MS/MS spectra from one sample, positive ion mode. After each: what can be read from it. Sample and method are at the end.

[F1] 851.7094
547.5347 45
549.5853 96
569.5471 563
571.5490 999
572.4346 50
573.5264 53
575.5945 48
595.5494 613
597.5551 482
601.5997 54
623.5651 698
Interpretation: The ion is C53H96NaO6+. A better scan would help confirm this. tR 27.2 min.

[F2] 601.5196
93.0699 171 C7H9+
95.0856 701 C7H11+
97.1013 210 C7H13+
107.0858 173 C8H11+
109.1014 473 C8H13+
121.1016 380 C9H13+
123.1172 276 C9H15+
135.1173 345 C10H15+
137.1331 138 C10H17+
149.1331 191 C11H17+
163.1487 118 C12H19+
263.2380 262 C18H31O+
265.2538 186 C18H33O+
601.5206 999 C39H69O4+ (precursor)
Interpretation: Best ion formula, uncertain: C39H69O4+. tR 27.2 min.

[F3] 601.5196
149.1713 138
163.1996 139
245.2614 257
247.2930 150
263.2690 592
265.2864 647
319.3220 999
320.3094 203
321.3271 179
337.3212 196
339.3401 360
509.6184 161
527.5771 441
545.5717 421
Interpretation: Best ion formula, uncertain: C39H69O4+. tR 27.2 min.

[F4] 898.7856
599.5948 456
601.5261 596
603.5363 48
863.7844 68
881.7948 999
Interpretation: The ion is C57H104NO6+. tR 27.3 min.

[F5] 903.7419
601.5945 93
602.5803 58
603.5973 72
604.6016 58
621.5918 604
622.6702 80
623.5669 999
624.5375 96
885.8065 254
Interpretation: The ion is C57H100NaO6+. A better scan would help confirm this. tR 27.3 min.

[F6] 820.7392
521.5158 163
523.4956 999
547.5047 711
549.5124 142
551.5326 92
575.5233 514 C34H71O6+
577.5215 162 C37H69O4+
803.7820 103
Interpretation: The ion is C51H98NO6+. Likely class: Glycerolipids. A better scan would help confirm this. tR 27.3 min.

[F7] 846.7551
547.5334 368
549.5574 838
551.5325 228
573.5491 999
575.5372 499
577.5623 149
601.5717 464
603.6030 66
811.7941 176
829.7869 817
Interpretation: The ion is C53H100NO6+. A better scan would help confirm this. tR 27.3 min.

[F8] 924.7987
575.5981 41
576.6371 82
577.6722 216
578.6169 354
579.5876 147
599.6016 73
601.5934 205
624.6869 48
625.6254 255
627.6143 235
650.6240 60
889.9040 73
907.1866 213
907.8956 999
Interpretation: The ion is C59H106NO6+. A better scan would help confirm this. tR 27.4 min.

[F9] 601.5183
93.0699 209 C7H9+
95.0856 666 C7H11+
97.1012 200 C7H13+
107.0857 181 C8H11+
109.1014 439 C8H13+
121.1016 357 C9H13+
123.1172 251 C9H15+
135.1173 331 C10H15+
137.1329 126 C10H17+
149.1330 182 C11H17+
163.1487 132 C12H19+
263.2380 199 C18H31O+
265.2535 168 C18H33O+
601.5197 999 C39H69O4+ (precursor)
Interpretation: Likely formula C39H70O5 ([M+H-H2O]+, ion C39H69O4+). tR 27.4 min.

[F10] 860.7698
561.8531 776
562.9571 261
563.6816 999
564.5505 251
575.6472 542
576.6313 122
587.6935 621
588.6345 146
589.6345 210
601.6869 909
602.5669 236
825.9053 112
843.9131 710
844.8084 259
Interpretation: Best ion formula, uncertain: C54H102NO6+. A better scan would help confirm this. tR 27.5 min.

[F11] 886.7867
587.6385 835
589.6185 706
599.6683 133
601.6301 858 C42H81O+
603.6287 56
851.8962 110
869.9200 999
Interpretation: Best ion formula, uncertain: C56H104NO6+. tR 27.5 min.

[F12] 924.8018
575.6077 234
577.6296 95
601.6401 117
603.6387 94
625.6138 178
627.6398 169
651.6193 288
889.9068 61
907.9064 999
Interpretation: The ion is C59H106NO6+. A better scan would help confirm this. Much of the strong signal is not assigned to this ion. tR 27.5 min.

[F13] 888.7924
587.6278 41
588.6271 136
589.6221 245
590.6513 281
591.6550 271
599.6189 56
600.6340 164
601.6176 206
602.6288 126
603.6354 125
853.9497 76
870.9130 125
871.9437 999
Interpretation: Best ion formula, uncertain: C56H104NO6+. The selected precursor is its M+2 isotope peak. tR 27.6 min.

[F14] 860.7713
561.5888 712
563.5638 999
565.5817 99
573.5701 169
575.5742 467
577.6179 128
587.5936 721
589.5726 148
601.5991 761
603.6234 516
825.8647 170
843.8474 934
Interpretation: The ion is C54H102NO6+. A better scan would help confirm this. tR 27.6 min.

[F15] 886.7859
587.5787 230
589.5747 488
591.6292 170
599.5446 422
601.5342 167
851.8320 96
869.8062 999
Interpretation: Best ion formula, uncertain: C56H104NO6+. tR 27.6 min.

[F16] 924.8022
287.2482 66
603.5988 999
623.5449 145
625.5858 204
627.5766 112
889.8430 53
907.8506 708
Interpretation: Best ion formula, uncertain: C59H106NO6+. A better scan would help confirm this. tR 27.7 min.

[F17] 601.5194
93.0698 139 C7H9+
95.0855 609 C7H11+
97.1012 213 C7H13+
107.0856 165 C8H11+
109.1014 349 C8H13+
121.1014 329 C9H13+
123.1172 213 C9H15+
135.1172 254 C10H15+
137.1330 101 C10H17+
149.1329 155 C11H17+
163.1484 95 C12H19+
263.2376 172 C18H31O+
265.2532 143 C18H33O+
601.5208 999 C39H69O4+ (precursor)
Interpretation: Best ion formula, uncertain: C39H69O4+. tR 27.7 min.

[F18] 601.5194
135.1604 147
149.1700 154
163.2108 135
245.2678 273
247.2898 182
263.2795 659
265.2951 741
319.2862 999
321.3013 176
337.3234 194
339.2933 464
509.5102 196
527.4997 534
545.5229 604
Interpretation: Best ion formula, uncertain: C39H69O4+. tR 27.7 min.

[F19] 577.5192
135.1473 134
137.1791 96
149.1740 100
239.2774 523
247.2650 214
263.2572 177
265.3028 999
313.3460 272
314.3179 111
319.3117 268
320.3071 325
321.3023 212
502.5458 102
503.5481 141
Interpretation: The ion is C37H69O4+. A better scan would help confirm this. tR 27.7 min.

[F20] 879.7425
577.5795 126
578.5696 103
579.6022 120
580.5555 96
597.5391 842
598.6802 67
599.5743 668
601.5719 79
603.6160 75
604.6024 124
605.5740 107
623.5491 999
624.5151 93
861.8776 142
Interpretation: The ion is C55H100NaO6+. A better scan would help confirm this. tR 27.7 min.

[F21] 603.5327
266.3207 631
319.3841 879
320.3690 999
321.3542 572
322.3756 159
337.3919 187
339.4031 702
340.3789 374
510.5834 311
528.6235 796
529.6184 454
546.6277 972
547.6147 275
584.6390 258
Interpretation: The ion is C39H71O4+. A better scan would help confirm this. tR 27.7 min.

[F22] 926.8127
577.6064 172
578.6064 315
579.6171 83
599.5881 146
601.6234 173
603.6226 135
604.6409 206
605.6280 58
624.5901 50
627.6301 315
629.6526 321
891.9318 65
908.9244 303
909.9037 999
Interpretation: Best ion formula, uncertain: C59H106NO6+. The selected precursor is its M+2 isotope peak. tR 27.8 min.

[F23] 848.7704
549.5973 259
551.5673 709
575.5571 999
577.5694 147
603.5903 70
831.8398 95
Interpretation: The ion is C53H102NO6+. A better scan would help confirm this. tR 27.8 min.

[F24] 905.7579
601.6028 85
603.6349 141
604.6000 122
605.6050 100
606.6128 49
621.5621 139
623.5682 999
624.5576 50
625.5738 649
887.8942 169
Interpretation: Best ion formula, uncertain: C59H101O6+. A better scan would help confirm this. tR 27.8 min.

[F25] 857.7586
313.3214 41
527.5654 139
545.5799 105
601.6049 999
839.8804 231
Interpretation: Best ion formula, uncertain: C55H101O6+. This ion alone may not settle the call. Much of the strong signal is not assigned to this ion. tR 27.8 min.

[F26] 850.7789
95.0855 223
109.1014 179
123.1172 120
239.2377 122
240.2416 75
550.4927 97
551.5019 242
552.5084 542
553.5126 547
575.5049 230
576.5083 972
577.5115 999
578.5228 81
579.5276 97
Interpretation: The ion is C53H102NO6+. The selected precursor is its M+2 isotope peak. tR 27.8 min.

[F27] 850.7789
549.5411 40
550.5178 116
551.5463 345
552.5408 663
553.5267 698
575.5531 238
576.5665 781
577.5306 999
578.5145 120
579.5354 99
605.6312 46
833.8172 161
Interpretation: Best ion formula, uncertain: C53H102NO6+. The selected precursor is its M+2 isotope peak. tR 27.8 min.

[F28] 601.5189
93.0698 155 C7H9+
95.0855 583 C7H11+
97.1011 190 C7H13+
107.0856 138 C8H11+
109.1013 414 C8H13+
121.1014 293 C9H13+
123.1171 223 C9H15+
135.1172 303 C10H15+
137.1329 106 C10H17+
149.1329 170 C11H17+
163.1486 116 C12H19+
263.2377 223 C18H31O+
265.2533 147 C18H33O+
601.5204 999 C39H69O4+ (precursor)
Interpretation: Likely formula C39H70O5 ([M+H-H2O]+, ion C39H69O4+). tR 27.9 min.

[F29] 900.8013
577.5466 96
599.5710 303
601.5557 633 C40H73O3+
603.5483 562
605.5510 112
627.5448 110
865.7950 106
883.8041 999 C57H105NO5+•
Interpretation: Best ion formula, uncertain: C57H106NO6+. tR 27.9 min.

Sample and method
Sample origin: Homo sapiens
MS platform: LTQ Velos ETD
Material: blood plasma
Method: LC-MS/MS lipidomics positive mode
Clinical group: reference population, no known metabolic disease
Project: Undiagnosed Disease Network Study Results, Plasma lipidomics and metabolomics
